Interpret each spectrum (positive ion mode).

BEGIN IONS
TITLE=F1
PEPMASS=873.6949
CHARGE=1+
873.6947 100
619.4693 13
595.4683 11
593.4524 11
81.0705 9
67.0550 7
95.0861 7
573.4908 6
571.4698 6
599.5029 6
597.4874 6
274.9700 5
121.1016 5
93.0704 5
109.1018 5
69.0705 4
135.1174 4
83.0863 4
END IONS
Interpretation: Best ion formula, uncertain: C55H94NaO6+. Confidence 0.52. It comes off at 802 s.
Peak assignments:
m/z 67.0550 C5H7+
m/z 69.0705 C5H9+
m/z 81.0705 C6H9+
m/z 83.0863 C6H11+
m/z 93.0704 C7H9+
m/z 95.0861 C7H11+
m/z 109.1018 C8H13+
m/z 121.1016 C9H13+
m/z 135.1174 C10H15+
m/z 571.4698 C35H64NaO4+
m/z 573.4908 C37H65O4+
m/z 619.4693 C39H64NaO4+
m/z 873.6947 precursor

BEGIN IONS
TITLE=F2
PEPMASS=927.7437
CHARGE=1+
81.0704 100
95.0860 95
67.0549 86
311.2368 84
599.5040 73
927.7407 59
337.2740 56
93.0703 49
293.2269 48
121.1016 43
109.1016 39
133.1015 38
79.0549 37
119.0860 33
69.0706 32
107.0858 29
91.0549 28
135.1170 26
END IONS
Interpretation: By mass alone: 135.1170 C10H15+, 133.1015 C10H13+, 121.1016 C9H13+, 119.0860 C9H11+, 109.1016 C8H13+, 107.0858 C8H11+, 95.0860 C7H11+, 93.0703 C7H9+, 91.0549 C7H7+, 81.0704 C6H9+, 79.0549 C6H7+, 69.0706 C5H9+, 67.0549 C5H7+. Commonly read as 91.0549 (benzyl or tropylium), though other structures fit. No confident formula. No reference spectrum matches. It comes off at 806 s.

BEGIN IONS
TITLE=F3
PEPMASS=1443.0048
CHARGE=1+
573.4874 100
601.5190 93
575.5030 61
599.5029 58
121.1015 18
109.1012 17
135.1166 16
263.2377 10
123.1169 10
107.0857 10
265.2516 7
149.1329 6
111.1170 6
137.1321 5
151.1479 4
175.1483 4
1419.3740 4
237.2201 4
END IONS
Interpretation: Composition C79H146NO17P2+; not identified further. Much of the strong signal is not assigned to this ion. It comes off at 812 s.

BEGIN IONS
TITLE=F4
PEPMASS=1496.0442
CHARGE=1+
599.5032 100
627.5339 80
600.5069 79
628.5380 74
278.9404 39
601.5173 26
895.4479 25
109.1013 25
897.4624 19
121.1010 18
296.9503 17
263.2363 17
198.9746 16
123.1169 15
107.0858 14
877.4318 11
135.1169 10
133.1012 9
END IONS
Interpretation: Best ion formula, uncertain: C83H150NO17P2+. What was isolated is the M+1 isotope of that ion. It comes off at 814 s.

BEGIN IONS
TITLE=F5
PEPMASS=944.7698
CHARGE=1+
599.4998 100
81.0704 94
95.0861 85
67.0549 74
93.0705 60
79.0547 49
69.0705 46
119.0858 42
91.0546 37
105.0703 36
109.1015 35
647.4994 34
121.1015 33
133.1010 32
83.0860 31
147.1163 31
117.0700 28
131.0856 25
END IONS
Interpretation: Composition C61H102NO6+; not identified further. Likely class: Glycerolipids. Confidence 1.00. It comes off at 816 s.
Peak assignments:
m/z 67.0549 C5H7+
m/z 69.0705 C5H9+
m/z 79.0547 C6H7+
m/z 81.0704 C6H9+
m/z 83.0860 C6H11+
m/z 91.0546 C7H7+
m/z 93.0705 C7H9+
m/z 95.0861 C7H11+
m/z 105.0703 C8H9+
m/z 109.1015 C8H13+
m/z 117.0700 C9H9+
m/z 119.0858 C9H11+
m/z 121.1015 C9H13+
m/z 131.0856 C10H11+
m/z 133.1010 C10H13+
m/z 147.1163 C11H15+

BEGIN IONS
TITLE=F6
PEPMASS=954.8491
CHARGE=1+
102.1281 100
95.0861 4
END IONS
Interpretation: Best ion formula, uncertain: C61H112NO6+. Confidence 0.77. It comes off at 824 s.
Peak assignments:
m/z 95.0861 C7H11+

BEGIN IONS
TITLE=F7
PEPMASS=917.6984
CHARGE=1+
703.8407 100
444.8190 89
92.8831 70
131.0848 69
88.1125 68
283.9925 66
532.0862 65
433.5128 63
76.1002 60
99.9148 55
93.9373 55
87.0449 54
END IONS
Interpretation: Composition C57H98KO6+; not identified further. This ion alone may not settle the call. Much of the strong signal is not assigned to this ion. It comes off at 825 s.

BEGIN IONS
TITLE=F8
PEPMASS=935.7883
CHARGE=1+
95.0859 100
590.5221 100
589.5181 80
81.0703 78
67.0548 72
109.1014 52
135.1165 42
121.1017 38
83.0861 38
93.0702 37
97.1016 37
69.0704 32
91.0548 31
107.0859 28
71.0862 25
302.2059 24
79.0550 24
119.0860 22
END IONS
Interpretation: Best ion formula, uncertain: C60H104NO6+. It comes off at 837 s.

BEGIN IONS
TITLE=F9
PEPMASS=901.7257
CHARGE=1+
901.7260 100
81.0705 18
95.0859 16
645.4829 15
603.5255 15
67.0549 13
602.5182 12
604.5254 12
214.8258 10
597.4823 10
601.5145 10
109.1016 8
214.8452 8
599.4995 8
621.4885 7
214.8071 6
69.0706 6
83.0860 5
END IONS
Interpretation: Likely formula C57H98O6 ([M+Na]+, ion C57H98NaO6+). Likely class: Glycerolipids. This scan alone may not settle the call. Confidence 0.90. It comes off at 841 s.
Peak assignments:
m/z 67.0549 C5H7+
m/z 69.0706 C5H9+
m/z 81.0705 C6H9+
m/z 83.0860 C6H11+
m/z 95.0859 C7H11+
m/z 109.1016 C8H13+
m/z 604.5254 C42H68O2+•
m/z 901.7260 precursor

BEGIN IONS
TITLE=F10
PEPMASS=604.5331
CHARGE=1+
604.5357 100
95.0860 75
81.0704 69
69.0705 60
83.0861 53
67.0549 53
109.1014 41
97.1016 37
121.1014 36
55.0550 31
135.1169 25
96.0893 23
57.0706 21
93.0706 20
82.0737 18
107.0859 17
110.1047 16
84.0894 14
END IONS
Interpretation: By mass alone: 135.1169 C10H15+, 121.1014 C9H13+, 109.1014 C8H13+, 107.0859 C8H11+, 97.1016 C7H13+, 95.0860 C7H11+, 93.0706 C7H9+, 83.0861 C6H11+, 81.0704 C6H9+, 69.0705 C5H9+, 67.0549 C5H7+, 57.0706 C4H9+, 55.0550 C4H7+. Formula candidates: C35H74NO4S+ 0.09. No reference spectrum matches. It comes off at 845 s.

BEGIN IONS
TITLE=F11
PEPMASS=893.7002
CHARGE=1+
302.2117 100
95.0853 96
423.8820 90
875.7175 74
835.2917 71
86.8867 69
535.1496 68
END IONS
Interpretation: Composition C55H98KO6+; not identified further. This ion alone may not settle the call. Much of the strong signal is not assigned to this ion. It comes off at 846 s.

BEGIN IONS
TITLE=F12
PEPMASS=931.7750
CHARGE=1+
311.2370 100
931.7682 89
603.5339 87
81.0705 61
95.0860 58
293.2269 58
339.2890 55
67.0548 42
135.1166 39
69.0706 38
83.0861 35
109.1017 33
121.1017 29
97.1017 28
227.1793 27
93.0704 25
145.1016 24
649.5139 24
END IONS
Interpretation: By mass alone: 145.1016 C11H13+, 121.1017 C9H13+, 109.1017 C8H13+, 97.1017 C7H13+, 95.0860 C7H11+, 93.0704 C7H9+, 83.0861 C6H11+, 81.0705 C6H9+, 69.0706 C5H9+, 67.0548 C5H7+. No confident formula. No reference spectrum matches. It comes off at 848 s.

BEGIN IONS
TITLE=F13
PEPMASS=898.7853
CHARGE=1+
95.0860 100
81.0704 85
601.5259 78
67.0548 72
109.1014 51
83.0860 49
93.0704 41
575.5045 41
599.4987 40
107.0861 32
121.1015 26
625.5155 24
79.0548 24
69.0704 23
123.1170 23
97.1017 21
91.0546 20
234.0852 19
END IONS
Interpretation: Best ion formula, uncertain: C57H104NO6+. It comes off at 852 s.
Peak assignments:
m/z 67.0548 C5H7+
m/z 69.0704 C5H9+
m/z 79.0548 C6H7+
m/z 81.0704 C6H9+
m/z 83.0860 C6H11+
m/z 91.0546 C7H7+
m/z 93.0704 C7H9+
m/z 95.0860 C7H11+
m/z 97.1017 C7H13+
m/z 107.0861 C8H11+
m/z 109.1014 C8H13+
m/z 121.1015 C9H13+
m/z 123.1170 C9H15+
m/z 575.5045 C37H67O4+

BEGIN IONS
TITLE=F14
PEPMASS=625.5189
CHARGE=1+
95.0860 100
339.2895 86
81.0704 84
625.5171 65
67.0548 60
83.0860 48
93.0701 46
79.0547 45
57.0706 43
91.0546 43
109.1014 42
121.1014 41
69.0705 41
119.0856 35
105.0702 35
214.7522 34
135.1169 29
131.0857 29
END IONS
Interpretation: By mass alone: 135.1169 C10H15+, 131.0857 C10H11+, 121.1014 C9H13+, 119.0856 C9H11+, 109.1014 C8H13+, 105.0702 C8H9+, 95.0860 C7H11+, 93.0701 C7H9+, 91.0546 C7H7+, 83.0860 C6H11+, 81.0704 C6H9+, 79.0547 C6H7+, 69.0705 C5H9+, 67.0548 C5H7+, 57.0706 C4H9+. Commonly read as 91.0546 (benzyl or tropylium), though other structures fit. No confident formula. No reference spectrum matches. It comes off at 859 s.

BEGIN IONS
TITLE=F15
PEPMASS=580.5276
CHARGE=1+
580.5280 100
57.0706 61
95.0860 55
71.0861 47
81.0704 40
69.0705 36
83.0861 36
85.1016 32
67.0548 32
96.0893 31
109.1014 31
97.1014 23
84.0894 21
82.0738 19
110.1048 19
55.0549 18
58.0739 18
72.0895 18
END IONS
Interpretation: By mass alone: 109.1014 C8H13+, 97.1014 C7H13+, 95.0860 C7H11+, 85.1016 C6H13+, 83.0861 C6H11+, 81.0704 C6H9+, 71.0861 C5H11+, 69.0705 C5H9+, 67.0548 C5H7+, 57.0706 C4H9+, 55.0549 C4H7+. Formula candidates: C36H70NO4+ 0.32. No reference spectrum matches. It comes off at 863 s.

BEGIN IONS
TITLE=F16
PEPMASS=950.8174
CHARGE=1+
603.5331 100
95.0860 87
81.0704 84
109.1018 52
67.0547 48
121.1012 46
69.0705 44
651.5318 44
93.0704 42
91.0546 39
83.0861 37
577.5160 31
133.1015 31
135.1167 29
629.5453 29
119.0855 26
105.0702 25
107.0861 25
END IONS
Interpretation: Composition C61H108NO6+; not identified further. Likely class: Glycerolipids. Confidence 1.00. It comes off at 865 s.
Peak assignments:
m/z 67.0547 C5H7+
m/z 69.0705 C5H9+
m/z 81.0704 C6H9+
m/z 83.0861 C6H11+
m/z 91.0546 C7H7+
m/z 93.0704 C7H9+
m/z 95.0860 C7H11+
m/z 105.0702 C8H9+
m/z 107.0861 C8H11+
m/z 109.1018 C8H13+
m/z 119.0855 C9H11+
m/z 121.1012 C9H13+
m/z 133.1015 C10H13+
m/z 135.1167 C10H15+

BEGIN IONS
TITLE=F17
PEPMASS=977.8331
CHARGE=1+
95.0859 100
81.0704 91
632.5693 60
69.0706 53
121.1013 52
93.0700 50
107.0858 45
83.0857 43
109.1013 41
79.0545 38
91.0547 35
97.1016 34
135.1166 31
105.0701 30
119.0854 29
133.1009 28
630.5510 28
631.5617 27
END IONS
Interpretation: By mass alone: 135.1166 C10H15+, 133.1009 C10H13+, 121.1013 C9H13+, 119.0854 C9H11+, 109.1013 C8H13+, 107.0858 C8H11+, 105.0701 C8H9+, 97.1016 C7H13+, 95.0859 C7H11+, 93.0700 C7H9+, 91.0547 C7H7+, 83.0857 C6H11+, 81.0704 C6H9+, 79.0545 C6H7+, 69.0706 C5H9+. Commonly read as 91.0547 (benzyl or tropylium), though other structures fit. No confident formula. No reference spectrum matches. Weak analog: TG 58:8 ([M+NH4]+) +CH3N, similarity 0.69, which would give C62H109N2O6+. It comes off at 865 s.

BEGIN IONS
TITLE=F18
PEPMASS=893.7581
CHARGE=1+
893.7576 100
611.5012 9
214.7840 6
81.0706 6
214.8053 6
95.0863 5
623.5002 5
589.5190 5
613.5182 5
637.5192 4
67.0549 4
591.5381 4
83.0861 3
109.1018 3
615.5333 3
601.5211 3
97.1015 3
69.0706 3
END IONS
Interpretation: Likely formula C56H102O6 ([M+Na]+, ion C56H102NaO6+). Likely class: Glycerolipids. Confidence 0.76. It comes off at 873 s.
Peak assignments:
m/z 67.0549 C5H7+
m/z 69.0706 C5H9+
m/z 81.0706 C6H9+
m/z 83.0861 C6H11+
m/z 95.0863 C7H11+
m/z 97.1015 C7H13+
m/z 109.1018 C8H13+
m/z 591.5381 C38H71O4+
m/z 611.5012 C38H68NaO4+
m/z 613.5182 C38H70NaO4+
m/z 615.5333 C38H72NaO4+
m/z 637.5192 C40H70NaO4+
m/z 893.7576 precursor

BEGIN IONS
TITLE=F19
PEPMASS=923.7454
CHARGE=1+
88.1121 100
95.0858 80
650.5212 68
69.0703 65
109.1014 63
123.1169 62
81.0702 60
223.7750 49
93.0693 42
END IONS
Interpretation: Composition C57H104KO6+; not identified further. Likely class: Glycerolipids. This ion alone may not settle the call. Confidence 0.98. It comes off at 885 s.
Peak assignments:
m/z 69.0703 C5H9+
m/z 81.0702 C6H9+
m/z 93.0693 C7H9+
m/z 95.0858 C7H11+
m/z 109.1014 C8H13+
m/z 123.1169 C9H15+

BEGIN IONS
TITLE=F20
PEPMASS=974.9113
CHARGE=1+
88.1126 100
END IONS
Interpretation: Best ion formula, uncertain: C62H120NO6+. Likely class: Glycerolipids. Confidence 0.83. It comes off at 899 s.

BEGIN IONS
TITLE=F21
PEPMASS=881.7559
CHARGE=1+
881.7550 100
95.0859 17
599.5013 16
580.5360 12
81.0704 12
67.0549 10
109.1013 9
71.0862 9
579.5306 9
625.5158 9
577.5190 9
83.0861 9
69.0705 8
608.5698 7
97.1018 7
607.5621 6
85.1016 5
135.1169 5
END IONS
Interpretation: Likely formula C55H102O6 ([M+Na]+, ion C55H102NaO6+). Likely class: Glycerolipids. Confidence 0.88. It comes off at 913 s.
Peak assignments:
m/z 67.0549 C5H7+
m/z 69.0705 C5H9+
m/z 71.0862 C5H11+
m/z 81.0704 C6H9+
m/z 83.0861 C6H11+
m/z 85.1016 C6H13+
m/z 95.0859 C7H11+
m/z 97.1018 C7H13+
m/z 109.1013 C8H13+
m/z 135.1169 C10H15+
m/z 599.5013 C37H68NaO4+
m/z 881.7550 precursor

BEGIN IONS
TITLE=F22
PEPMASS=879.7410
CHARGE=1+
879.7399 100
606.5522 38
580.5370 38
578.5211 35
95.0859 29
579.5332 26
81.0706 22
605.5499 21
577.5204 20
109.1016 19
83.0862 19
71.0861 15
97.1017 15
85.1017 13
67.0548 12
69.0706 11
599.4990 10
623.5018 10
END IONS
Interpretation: Best ion formula, uncertain: C55H100NaO6+. Likely class: Glycerolipids. This scan alone may not settle the call. Confidence 0.79. The spectrum may be mixed. It comes off at 914 s.
Peak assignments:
m/z 67.0548 C5H7+
m/z 69.0706 C5H9+
m/z 71.0861 C5H11+
m/z 81.0706 C6H9+
m/z 83.0862 C6H11+
m/z 85.1017 C6H13+
m/z 95.0859 C7H11+
m/z 97.1017 C7H13+
m/z 109.1016 C8H13+
m/z 579.5332 C35H72NaO4+
m/z 623.5018 C39H68NaO4+
m/z 879.7399 precursor

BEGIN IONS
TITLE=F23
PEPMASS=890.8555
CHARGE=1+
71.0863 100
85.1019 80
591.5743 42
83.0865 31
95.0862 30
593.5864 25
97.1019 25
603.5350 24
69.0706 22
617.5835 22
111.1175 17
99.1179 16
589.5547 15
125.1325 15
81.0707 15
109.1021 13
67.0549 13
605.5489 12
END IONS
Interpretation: Best ion formula, uncertain: C57H112NO5+. It comes off at 930 s.
Peak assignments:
m/z 67.0549 C5H7+
m/z 69.0706 C5H9+
m/z 71.0863 C5H11+
m/z 81.0707 C6H9+
m/z 83.0865 C6H11+
m/z 85.1019 C6H13+
m/z 95.0862 C7H11+
m/z 97.1019 C7H13+
m/z 99.1179 C7H15+
m/z 109.1021 C8H13+
m/z 111.1175 C8H15+
m/z 125.1325 C9H17+
m/z 591.5743 C39H75O3+
m/z 593.5864 C39H77O3+

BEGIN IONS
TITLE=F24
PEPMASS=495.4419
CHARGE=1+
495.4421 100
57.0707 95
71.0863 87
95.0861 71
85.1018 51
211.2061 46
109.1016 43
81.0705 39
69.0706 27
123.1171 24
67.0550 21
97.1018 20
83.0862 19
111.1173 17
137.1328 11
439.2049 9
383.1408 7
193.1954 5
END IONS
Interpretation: Best ion formula, uncertain: C31H59O4+. It comes off at 935 s.
Peak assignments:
m/z 57.0707 C4H9+
m/z 67.0550 C5H7+
m/z 69.0706 C5H9+
m/z 71.0863 C5H11+
m/z 81.0705 C6H9+
m/z 83.0862 C6H11+
m/z 85.1018 C6H13+
m/z 95.0861 C7H11+
m/z 97.1018 C7H13+
m/z 109.1016 C8H13+
m/z 111.1173 C8H15+
m/z 123.1171 C9H15+
m/z 137.1328 C10H17+
m/z 193.1954 C14H25+
m/z 211.2061 C14H27O+
m/z 495.4421 precursor

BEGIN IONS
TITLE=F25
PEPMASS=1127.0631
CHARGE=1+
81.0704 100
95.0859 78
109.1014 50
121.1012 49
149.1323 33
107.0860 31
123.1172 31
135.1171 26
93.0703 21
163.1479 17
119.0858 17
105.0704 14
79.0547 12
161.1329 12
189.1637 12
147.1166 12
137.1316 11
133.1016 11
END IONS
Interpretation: Best ion formula, uncertain: C80H136NO+. Confidence 0.62. It comes off at 939 s.
Peak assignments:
m/z 79.0547 C6H7+
m/z 81.0704 C6H9+
m/z 93.0703 C7H9+
m/z 95.0859 C7H11+
m/z 105.0704 C8H9+
m/z 107.0860 C8H11+
m/z 109.1014 C8H13+
m/z 119.0858 C9H11+
m/z 121.1012 C9H13+
m/z 123.1172 C9H15+
m/z 133.1016 C10H13+
m/z 135.1171 C10H15+
m/z 147.1166 C11H15+
m/z 149.1323 C11H17+
m/z 161.1329 C12H17+
m/z 163.1479 C12H19+
m/z 189.1637 C14H21+
Possible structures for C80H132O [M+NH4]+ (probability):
0.29 Dolichol-16, CC(C)=CCCC(C)=CCCC(C)=CCCC(C)=CCCC(C)=CCCC(C)=CCCC(C)=CCCC(C)=CCCC(C)=CCCC(C)=CCCC(C)=CCCC(C)=CCCC(C)=CCCC(C)=CCCC(C)=CCCC(C)CCO
0.71 other

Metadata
Source: Mus musculus
Instrument: Thermo Q Exactive HF-X Orbitrap
Sample: method: reversed phase C18 lipidomics, positive/negative switching; strain: C57BL/6J; genotype: wild type; material: liver; extract: water/methanol/MTBE liquid-liquid partition; chromatography: Reversed phase; Acquity BEH C18 (100 x 2.1mm, 1.7um)
Dataset: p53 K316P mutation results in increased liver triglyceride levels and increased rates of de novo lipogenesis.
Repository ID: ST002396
